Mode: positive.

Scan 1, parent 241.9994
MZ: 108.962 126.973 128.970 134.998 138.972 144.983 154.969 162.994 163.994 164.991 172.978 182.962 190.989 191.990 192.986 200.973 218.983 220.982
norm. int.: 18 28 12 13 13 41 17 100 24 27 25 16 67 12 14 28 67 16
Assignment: Likely inorganic or metal-containing ion. Elutes at 0.2 min.

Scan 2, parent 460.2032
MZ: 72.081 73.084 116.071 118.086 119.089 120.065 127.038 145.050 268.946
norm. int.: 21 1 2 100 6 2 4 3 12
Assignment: Fragments with one fitting formula: 118.086 C5H12NO2+, 72.081 C4H10N+. Candidate ion formulas, none certain: C17H34NO13+, score 0.35. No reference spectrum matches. Elutes at 0.3 min.

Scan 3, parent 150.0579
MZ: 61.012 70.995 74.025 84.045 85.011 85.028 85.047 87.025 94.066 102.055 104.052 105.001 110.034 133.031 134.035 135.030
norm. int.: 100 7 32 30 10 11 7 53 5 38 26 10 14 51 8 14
ann: - [C3H3S+ loss of C2H9NO2] - [C4H6NO+ loss of CH6OS] [C4H5S+ loss of CH7NO2] [C4H5O2+ loss of CH7NS] - [C4H7S+ loss of CH5NO2] - [C4H8NO2+ loss of CH4S] [C4H10NS+ loss of CH2O2] [C3H5O2S+ loss of C2H7N] - [C5H9O2S+ loss of NH3] - -
Assignment: Best structure, with high confidence: Methionine, CSCCC(N)C(=O)O (C5H11NO2S, [M+H]+). Class: Carboxylic acids and derivatives. Elutes at 0.3 min.
Candidates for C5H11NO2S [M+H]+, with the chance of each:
  Methionine, CSCCC(N)C(=O)O, p=96%
  not listed, p=4%

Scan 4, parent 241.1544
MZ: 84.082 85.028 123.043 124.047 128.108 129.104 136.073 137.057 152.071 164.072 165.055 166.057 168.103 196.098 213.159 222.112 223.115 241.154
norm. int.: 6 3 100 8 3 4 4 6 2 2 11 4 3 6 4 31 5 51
ann: [C5H10N+] - [C7H7O2+] - - - - - - - - - - - - - - [C12H21N2O3+ precursor]
Assignment: Composition C12H21N2O3+; not identified further. This scan alone may not settle the call. Elutes at 0.4 min.

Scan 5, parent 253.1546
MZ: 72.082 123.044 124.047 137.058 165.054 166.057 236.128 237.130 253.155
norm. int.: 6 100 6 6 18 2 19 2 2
ann: [C4H10N+ from *CCCCN] [C7H7O2+ from *Cc1ccc(O)c(O)c1] - [C8H9O2+ from *CCc1ccc(O)c(O)c1] [C9H9O3+ from *C(=O)CCc1ccc(O)c(O)c1] - [C13H18NO3+ loss of NH3] - [C13H21N2O3+ precursor]
Assignment: Likely N-(4-aminobutyl)-3-(3,4-dihydroxyphenyl)propanimidic acid, NCCCCNC(=O)CCc1ccc(O)c(O)c1 (C13H20N2O3, [M+H]+). Class: Phenols. Elutes at 0.5 min.
Candidates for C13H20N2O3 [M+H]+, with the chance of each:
  N-(4-aminobutyl)-3-(3,4-dihydroxyphenyl)propanimidic acid, NCCCCNC(=O)CCc1ccc(O)c(O)c1, p=73%
  not listed, p=27%

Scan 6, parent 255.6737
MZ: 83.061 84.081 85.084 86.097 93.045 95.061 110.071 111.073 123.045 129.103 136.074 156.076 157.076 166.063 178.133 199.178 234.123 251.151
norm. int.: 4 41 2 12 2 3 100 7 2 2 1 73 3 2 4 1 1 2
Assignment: No confident formula. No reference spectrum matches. Elutes at 0.6 min.

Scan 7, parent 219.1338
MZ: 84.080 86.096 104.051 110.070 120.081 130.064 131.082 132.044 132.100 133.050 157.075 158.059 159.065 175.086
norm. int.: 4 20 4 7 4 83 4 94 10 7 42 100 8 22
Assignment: Composition C9H19N2O4+; not identified further. Some main peaks are unassigned, so the spectrum may be mixed. Elutes at 0.6 min.

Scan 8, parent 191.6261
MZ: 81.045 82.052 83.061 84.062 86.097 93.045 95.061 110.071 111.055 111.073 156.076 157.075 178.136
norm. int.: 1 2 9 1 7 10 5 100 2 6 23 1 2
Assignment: No confident formula. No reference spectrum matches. Elutes at 0.6 min.

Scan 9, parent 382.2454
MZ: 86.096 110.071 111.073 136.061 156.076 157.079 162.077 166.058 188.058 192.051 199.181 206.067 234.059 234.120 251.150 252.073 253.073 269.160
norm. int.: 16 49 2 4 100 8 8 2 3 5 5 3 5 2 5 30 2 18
ann: [C5H12N+] [C5H8N3+] - - [C6H10N3O2+] - - - - [C7H6N5O2+] [C11H23N2O+] - - - [C12H19N4O2+] - - [C12H21N4O3+]
Assignment: Tentatively CCC(C)C(N)C(=O)NC(C(=O)NC(Cc1cnc[nH]1)C(=O)O)C(C)CC or a related isomer (C18H31N5O4, [M+H]+). Class: Polypeptides. Elutes at 0.6 min.
Candidates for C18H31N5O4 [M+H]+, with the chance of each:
  CCC(C)C(N)C(=O)NC(CC(C)C)C(=O)NC(Cc1cnc[nH]1)C(=O)O, p=7%
  CCC(C)C(N)C(=O)NC(C(=O)NC(Cc1cnc[nH]1)C(=O)O)C(C)CC, p=4%
  not listed, p=89%

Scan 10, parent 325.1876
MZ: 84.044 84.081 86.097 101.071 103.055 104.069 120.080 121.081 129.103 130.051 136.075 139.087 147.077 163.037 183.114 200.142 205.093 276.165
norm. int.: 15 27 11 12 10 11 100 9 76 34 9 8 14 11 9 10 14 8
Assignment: Fragments with one fitting formula: 139.087 C7H11N2O+, 104.069 C4H10NO2+, 101.071 C4H9N2O+, 86.097 C5H12N+, 84.081 C5H10N+, 84.044 C4H6NO+. Possible markers: 84.081 (lysine or pipecolate immonium), 84.044 (glutamate or glutamine fragment). No confident formula. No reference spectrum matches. Elutes at 0.7 min.

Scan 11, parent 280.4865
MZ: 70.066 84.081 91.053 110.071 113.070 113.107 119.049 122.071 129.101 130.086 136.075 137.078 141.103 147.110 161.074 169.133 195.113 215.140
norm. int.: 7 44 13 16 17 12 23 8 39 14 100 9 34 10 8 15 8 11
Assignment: Fragments with one fitting formula: 70.066 C4H8N+. No confident formula. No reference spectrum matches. Elutes at 0.7 min.

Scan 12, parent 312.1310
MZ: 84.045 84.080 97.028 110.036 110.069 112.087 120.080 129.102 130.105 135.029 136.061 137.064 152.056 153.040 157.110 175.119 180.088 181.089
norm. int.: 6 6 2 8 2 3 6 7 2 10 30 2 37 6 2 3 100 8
ann: [C4H6NO+] [C5H10N+] - - - - - - - - - - - [C5H5N4O2+] - - [C7H10N5O+] -
Assignment: Likely formula C12H17N5O5 ([M+H]+, ion C12H18N5O5+). Class: Purine nucleosides. Elutes at 0.7 min.

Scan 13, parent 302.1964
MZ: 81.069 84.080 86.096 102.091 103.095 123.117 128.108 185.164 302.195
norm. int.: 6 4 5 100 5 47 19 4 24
ann: [C6H9+] - [C5H12N+] [C5H12NO+] - [C9H15+] [C7H14NO+] - [C15H28NO5+ precursor]
Assignment: [M+H]+ of C15H27NO5; best candidate, uncertain: CC1(C)CC(OC(=O)CCC(=O)O)CC(C)(C)N1CCO. Elutes at 0.8 min.
Candidates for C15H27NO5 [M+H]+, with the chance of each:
  CC1(C)CC(OC(=O)CCC(=O)O)CC(C)(C)N1CCO, p=65%
  CC1(C)CC(O)CC(C)(C)N1CCOC(=O)CCC(=O)O, p=5%
  CCON1C(C)(C)CC(OC(=O)CCC(=O)O)CC1(C)C, p=4%
  CC(O)N1C(C)(C)CC(OC(=O)CCC(=O)O)CC1(C)C, p=3%
  not listed, p=23%

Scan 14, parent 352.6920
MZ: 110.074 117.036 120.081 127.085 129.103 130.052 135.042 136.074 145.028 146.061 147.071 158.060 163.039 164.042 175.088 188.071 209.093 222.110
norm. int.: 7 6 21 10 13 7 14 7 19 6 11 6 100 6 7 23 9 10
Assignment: No confident formula. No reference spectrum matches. Elutes at 0.8 min.

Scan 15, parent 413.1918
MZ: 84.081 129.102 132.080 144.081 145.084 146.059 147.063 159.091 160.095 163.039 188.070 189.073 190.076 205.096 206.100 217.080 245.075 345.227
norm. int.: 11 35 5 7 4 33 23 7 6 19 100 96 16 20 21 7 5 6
ann: [C5H10N+] - [C9H10N+] [C10H10N+] - [C9H8NO+] - [C10H11N2+] [C7H14NO3+] [C9H7O3+] [C11H10NO2+] [C8H13O5+] - [C11H13N2O2+] [C8H16NO5+] [C8H13N2O5+] [C9H13N2O6+] -
Assignment: Likely formula C19H28N2O8 ([M+H]+, ion C19H29N2O8+). This scan alone may not settle the call. Elutes at 0.8 min.
Candidates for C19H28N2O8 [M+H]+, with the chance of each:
  O=C(C=Cc1ccc(O)c(O)c1)NCCCCNCC(=O)C(O)C(O)C(O)CO (in silico), p=13%
  not listed, p=87%

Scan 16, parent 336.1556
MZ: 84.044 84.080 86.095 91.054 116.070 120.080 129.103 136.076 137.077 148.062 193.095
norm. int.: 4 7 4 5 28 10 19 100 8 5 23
ann: - [C5H10N+] - [C7H7+] [C5H10NO2+] - - [C8H10NO+] - - [C10H13N2O2+]
Assignment: Tentatively Gly-Tyr-Pro, NCC(=O)NC(Cc1ccc(O)cc1)C(=O)N1CCCC1C(=O)O or a related isomer (C16H21N3O5, [M+H]+). Class: Carboxylic acids and derivatives. Elutes at 1.1 min.
Candidates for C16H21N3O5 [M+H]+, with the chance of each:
  Gly-Tyr-Pro, NCC(=O)NC(Cc1ccc(O)cc1)C(=O)N1CCCC1C(=O)O, p=43%
  Tyr-Gly-Pro, NC(Cc1ccc(O)cc1)C(=O)NCC(=O)N1CCCC1C(=O)O, p=5%
  not listed, p=52%

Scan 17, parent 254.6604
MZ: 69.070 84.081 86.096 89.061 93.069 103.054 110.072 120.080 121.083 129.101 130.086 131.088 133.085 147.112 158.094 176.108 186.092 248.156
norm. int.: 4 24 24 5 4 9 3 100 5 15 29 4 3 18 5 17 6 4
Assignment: No confident formula. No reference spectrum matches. Elutes at 1.1 min.

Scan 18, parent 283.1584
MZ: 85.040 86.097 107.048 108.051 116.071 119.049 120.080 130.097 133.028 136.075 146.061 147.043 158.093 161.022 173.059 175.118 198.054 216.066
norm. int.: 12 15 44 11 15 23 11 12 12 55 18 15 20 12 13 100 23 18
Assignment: Fragments with one fitting formula: 86.097 C5H12N+, 85.040 C3H5N2O+. No confident formula. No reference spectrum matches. Elutes at 1.1 min.

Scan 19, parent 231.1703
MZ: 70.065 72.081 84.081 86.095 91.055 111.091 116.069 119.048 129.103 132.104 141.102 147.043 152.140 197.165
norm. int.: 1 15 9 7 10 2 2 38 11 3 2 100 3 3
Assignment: Composition C11H23N2O3+; not identified further. This scan alone may not settle the call. Some main peaks are unassigned, so the spectrum may be mixed. Elutes at 1.2 min.

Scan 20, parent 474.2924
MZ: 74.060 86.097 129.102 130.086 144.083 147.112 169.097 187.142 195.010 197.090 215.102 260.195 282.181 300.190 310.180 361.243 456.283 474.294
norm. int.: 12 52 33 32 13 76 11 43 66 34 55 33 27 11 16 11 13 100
ann: [C3H8NO+] [C5H12N+] - [C6H12NO2+] - [C6H15N2O2+] [C8H13N2O2+] - - - [C9H15N2O4+] [C12H26N3O3+] [C14H24N3O3+] [C14H26N3O4+] - [C16H33N4O5+] [C21H38N5O6+ loss of H2O] [C21H40N5O7+ precursor]
Assignment: Likely formula C21H39N5O7 ([M+H]+, ion C21H40N5O7+). This scan alone may not settle the call. Elutes at 1.2 min.

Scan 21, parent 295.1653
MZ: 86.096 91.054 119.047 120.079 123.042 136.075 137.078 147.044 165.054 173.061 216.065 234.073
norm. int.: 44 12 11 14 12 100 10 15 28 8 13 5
ann: [C5H12N+] [C7H7+] [C8H7O+] - [C7H7O2+] [C8H10NO+] - [C9H7O2+] [C9H9O3+] - - -
Assignment: Tentatively H-Leu-Tyr-OH, CC(C)CC(N)C(=O)NC(Cc1ccc(O)cc1)C(=O)O or a related isomer (C15H22N2O4, [M+H]+). Class: Carboxylic acids and derivatives. Elutes at 1.3 min.
Candidates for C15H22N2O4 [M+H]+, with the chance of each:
  H-Leu-Tyr-OH, CC(C)CC(N)C(=O)NC(Cc1ccc(O)cc1)C(=O)O, p=56%
  Ile-Tyr, CCC(C)C(N)C(=O)NC(Cc1ccc(O)cc1)C(=O)O, p=9%
  not listed, p=35%

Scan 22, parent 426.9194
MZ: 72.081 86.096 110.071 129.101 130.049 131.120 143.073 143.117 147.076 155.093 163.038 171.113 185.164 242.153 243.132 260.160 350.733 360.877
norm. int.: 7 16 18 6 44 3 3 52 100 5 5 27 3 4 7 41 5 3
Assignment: Fragments with one fitting formula: 86.096 C5H12N+, 72.081 C4H10N+. Possible markers: 86.096 (leucine or isoleucine immonium). No confident formula. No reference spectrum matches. Elutes at 1.4 min.

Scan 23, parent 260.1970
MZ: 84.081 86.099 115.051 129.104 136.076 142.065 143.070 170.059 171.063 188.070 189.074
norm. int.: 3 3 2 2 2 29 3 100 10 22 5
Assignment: Best ion formula, uncertain: C12H26N3O3+. The call may need more than this one scan. Some main peaks are unassigned, so the spectrum may be mixed. Elutes at 1.4 min.

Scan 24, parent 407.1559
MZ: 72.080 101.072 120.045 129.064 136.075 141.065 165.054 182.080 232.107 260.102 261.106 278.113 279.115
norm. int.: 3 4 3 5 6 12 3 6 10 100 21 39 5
ann: - - - [C5H9N2O2+] [C8H10NO+] [C6H9N2O2+] - [C9H12NO3+] [C12H14N3O2+] [C13H14N3O3+] - [C13H16N3O4+] -
Assignment: Best ion formula, uncertain: C18H23N4O7+. Class: Carboxylic acids and derivatives. Elutes at 1.5 min.

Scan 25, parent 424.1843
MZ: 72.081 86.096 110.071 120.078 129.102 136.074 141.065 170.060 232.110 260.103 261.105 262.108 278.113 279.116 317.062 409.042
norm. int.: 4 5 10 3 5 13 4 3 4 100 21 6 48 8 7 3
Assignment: Candidate ion formulas, none certain: C16H31N3O8P+, score 0.12. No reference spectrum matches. Elutes at 1.5 min.

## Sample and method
Organism: Solanum tuberosum
Instrument: maXis
Preparation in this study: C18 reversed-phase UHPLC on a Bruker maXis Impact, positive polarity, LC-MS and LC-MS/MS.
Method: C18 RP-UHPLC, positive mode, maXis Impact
Data set: Food potato 2018
Tags: Food, potato
